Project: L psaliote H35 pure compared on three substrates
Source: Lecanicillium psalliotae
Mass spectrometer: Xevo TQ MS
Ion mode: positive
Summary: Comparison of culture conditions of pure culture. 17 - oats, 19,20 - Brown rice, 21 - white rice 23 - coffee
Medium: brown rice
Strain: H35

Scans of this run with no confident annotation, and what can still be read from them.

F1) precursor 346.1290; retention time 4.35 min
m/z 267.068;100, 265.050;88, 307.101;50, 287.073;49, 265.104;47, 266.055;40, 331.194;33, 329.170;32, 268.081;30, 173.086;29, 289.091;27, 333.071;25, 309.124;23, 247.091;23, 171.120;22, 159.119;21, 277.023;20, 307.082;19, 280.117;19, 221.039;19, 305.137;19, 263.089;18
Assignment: Ion formula probably C18H20NO6+. Much of the strong signal is not assigned to this ion.

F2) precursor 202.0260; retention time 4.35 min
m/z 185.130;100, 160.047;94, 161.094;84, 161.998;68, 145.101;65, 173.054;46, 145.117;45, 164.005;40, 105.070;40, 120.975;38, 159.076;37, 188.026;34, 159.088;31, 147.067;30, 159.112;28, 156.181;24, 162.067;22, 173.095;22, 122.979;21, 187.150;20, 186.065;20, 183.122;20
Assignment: No formula scored well. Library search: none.

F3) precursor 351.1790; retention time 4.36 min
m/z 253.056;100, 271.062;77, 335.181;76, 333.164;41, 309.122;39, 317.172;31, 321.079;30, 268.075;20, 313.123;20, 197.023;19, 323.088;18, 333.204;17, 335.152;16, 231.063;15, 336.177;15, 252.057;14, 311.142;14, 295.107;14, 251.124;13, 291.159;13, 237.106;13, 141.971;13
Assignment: Ion formula probably C17H28NaO6+.
